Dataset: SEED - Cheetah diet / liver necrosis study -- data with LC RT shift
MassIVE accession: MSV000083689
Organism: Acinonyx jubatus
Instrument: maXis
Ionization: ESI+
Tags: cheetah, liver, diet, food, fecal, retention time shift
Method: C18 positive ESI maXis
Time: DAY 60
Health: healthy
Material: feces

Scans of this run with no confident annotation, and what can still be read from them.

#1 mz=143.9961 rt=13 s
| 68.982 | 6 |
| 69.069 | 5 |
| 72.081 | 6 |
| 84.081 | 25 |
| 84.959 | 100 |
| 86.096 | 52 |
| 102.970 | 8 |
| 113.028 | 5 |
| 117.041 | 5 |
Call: Unassigned.

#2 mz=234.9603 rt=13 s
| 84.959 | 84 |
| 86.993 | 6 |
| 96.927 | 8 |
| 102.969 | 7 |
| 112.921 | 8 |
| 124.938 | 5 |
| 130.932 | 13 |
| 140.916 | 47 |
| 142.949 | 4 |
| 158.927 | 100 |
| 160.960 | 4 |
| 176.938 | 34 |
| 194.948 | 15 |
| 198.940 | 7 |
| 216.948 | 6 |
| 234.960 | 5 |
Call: Reads as inorganic or metal-containing ion.

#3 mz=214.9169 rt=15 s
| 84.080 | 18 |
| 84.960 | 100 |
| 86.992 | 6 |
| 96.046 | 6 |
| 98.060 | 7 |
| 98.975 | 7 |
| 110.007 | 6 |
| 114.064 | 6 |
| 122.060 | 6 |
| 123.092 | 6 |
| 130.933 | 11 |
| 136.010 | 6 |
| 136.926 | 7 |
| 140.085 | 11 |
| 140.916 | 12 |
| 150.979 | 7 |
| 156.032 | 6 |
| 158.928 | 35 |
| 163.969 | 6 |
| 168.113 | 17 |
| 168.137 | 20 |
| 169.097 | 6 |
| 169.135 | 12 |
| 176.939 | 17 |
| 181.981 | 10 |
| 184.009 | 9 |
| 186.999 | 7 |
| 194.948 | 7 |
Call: Precursor loses C2H2O3 to 140.916.

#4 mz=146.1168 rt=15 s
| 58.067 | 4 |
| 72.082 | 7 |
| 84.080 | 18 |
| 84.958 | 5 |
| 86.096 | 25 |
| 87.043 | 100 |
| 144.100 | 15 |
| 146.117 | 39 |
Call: [M]+ of C7H16NO2; best candidate, uncertain: Acetylcholine, CC(=O)OCC[N+](C)(C)C.
Peaks:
84.080: C5H10N+ loss of C2H6O2
86.096: C5H12N+ loss of C2H4O2
87.043: C4H7O2+ loss of C3H9N
146.117: C7H16NO2+ precursor
Chance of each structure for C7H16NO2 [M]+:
Acetylcholine, CC(=O)OCC[N+](C)(C)C, p=56%
Deoxycarnitine, C[N+](C)(C)CCCC(=O)O, p=9%
not listed, p=35%

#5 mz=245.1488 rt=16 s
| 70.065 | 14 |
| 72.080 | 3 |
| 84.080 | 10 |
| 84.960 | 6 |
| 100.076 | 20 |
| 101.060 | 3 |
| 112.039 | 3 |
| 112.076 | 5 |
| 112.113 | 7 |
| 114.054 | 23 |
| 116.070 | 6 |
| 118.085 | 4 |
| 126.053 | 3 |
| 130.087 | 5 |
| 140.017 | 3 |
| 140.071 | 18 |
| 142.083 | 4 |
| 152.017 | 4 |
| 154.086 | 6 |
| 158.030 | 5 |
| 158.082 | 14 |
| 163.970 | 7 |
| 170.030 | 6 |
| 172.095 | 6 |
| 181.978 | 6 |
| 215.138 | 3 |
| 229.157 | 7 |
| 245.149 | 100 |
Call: Tentative composition C11H21N2O4+. A better scan would help confirm this.

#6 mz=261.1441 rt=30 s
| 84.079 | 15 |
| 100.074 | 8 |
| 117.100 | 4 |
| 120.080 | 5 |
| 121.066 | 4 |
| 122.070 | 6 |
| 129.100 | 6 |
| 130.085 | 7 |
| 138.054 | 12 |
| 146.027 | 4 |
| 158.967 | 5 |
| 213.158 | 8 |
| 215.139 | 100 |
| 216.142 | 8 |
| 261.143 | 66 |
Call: Likely formula C11H20N2O5 ([M+H]+, ion C11H21N2O5+). Likely class: Carboxylic acids and derivatives. A better scan would help confirm this.
Peaks:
120.080: C8H10N+
130.085: C6H12NO2+
138.054: C7H8NO2+
215.139: C10H19N2O3+ loss of CH2O2
261.143: C11H21N2O5+ precursor

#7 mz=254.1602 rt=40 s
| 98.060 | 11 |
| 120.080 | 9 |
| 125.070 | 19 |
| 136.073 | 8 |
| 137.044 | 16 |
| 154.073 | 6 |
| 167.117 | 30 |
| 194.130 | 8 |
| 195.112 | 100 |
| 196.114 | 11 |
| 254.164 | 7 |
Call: Tentatively Verpacamide A, NC(N)=NCCCC1NC(=O)C2CCCN2C1=O or a related isomer (C11H19N5O2, [M+H]+). Likely class: Carboxylic acids and derivatives.
Peaks:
98.060: C5H8NO+
120.080: C8H10N+
125.070: C6H9N2O+
167.117: C9H15N2O+ loss of C2H5N3O
195.112: C10H15N2O2+ loss of CH5N3
Chance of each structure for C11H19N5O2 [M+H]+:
Verpacamide A, NC(N)=NCCCC1NC(=O)C2CCCN2C1=O, p=41%
not listed, p=59%

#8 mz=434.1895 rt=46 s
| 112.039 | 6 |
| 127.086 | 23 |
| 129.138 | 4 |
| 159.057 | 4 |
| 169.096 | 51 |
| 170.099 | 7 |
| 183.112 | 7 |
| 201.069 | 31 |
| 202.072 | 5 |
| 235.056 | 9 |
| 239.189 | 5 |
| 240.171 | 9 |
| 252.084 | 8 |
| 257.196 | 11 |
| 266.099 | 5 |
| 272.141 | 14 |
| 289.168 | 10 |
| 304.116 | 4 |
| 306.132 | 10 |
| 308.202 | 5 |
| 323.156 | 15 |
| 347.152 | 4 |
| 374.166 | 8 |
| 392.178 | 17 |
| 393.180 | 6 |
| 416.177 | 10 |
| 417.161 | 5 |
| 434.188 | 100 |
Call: Likely formula C17H31N5O4S2 ([M+H]+, ion C17H32N5O4S2+). A better scan would help confirm this.
Peaks:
112.039: C5H6NO2+
127.086: C6H11N2O+
129.138: C7H17N2+
169.096: C8H13N2O2+
183.112: C9H15N2O2+
257.196: C12H25N4O2+
266.099: C9H20N3O2S2+
272.141: C12H22N3O2S+
289.168: C12H25N4O2S+
323.156: C12H27N4O2S2+
347.152: C17H23N4O2S+ loss of H9NO2S
374.166: C15H28N5O2S2+ loss of C2H4O2
416.177: C17H30N5O3S2+ loss of H2O
417.161: C17H29N4O4S2+ loss of NH3
434.188: C17H32N5O4S2+ precursor

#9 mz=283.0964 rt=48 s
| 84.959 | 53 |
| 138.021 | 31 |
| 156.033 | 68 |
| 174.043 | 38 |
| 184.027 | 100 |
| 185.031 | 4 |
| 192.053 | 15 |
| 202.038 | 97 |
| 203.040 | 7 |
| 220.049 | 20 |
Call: Probably not a sample metabolite as such: calcium adduct ion, CaC11H19N2O4+.

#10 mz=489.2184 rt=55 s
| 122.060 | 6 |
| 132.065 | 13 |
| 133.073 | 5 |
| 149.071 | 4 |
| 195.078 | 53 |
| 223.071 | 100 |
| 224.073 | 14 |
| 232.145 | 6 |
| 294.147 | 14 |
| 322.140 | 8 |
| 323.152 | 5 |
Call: Fragments with one fitting formula: 132.065 C5H10NO3+, 122.060 C7H8NO+.

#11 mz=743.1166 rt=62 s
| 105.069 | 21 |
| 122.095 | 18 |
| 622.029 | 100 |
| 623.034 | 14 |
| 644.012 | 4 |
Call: Fragments with one fitting formula: 122.095 C8H12N+, 105.069 C8H9+.

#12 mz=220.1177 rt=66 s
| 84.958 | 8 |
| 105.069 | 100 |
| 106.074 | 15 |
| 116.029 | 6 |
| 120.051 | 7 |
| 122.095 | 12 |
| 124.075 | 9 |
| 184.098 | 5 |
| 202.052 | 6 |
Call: [M+H]+ of C9H17NO5, probably pantothenic acid, CC(C)(CO)C(O)C(=O)NCCC(=O)O. A better scan would help confirm this.
Peaks:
105.069: C8H9+
122.095: C8H12N+ loss of CH6O5
124.075: C7H10NO+ loss of C2H8O4
Chance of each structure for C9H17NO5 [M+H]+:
pantothenic acid, CC(C)(CO)C(O)C(=O)NCCC(=O)O, p=73%
not listed, p=27%

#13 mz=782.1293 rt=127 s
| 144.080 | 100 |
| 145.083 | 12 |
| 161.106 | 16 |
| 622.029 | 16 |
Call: Fragments with one fitting formula: 161.106 C10H13N2+, 144.080 C10H10N+.

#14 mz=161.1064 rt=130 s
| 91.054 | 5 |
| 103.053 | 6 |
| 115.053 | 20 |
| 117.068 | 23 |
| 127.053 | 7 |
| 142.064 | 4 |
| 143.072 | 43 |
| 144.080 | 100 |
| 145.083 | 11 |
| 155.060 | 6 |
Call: [M+H]+ of C10H12N2, probably Tryptamine, NCCc1c[nH]c2ccccc12. Likely class: Indoles and derivatives.
Peaks:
91.054: C7H7+ loss of C3H6N2
103.053: C8H7+ loss of C2H6N2
115.053: C9H7+ loss of CH6N2
143.072: C10H9N+•
144.080: C10H10N+ loss of NH3
Chance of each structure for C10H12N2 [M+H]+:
Tryptamine, NCCc1c[nH]c2ccccc12, p=83%
not listed, p=17%

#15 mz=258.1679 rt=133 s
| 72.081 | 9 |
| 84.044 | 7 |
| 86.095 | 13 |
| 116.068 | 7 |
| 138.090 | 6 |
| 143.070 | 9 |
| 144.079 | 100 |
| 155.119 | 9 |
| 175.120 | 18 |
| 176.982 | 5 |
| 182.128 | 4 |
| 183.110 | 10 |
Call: Tentative composition C13H24NO4+. This spectrum alone may not be enough to confirm it.
Peaks:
72.081: C4H10N+
84.044: C4H6NO+
138.090: C8H12NO+
143.070: C7H11O3+
144.079: C10H10N+
Chance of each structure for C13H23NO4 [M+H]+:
4-oxo-4-(2,2,6,6-tetramethylpiperidin-4-yl)oxybutanoic acid, CC1(C)CC(OC(=O)CCC(=O)O)CC(C)(C)N1, p=22%
not listed, p=78%
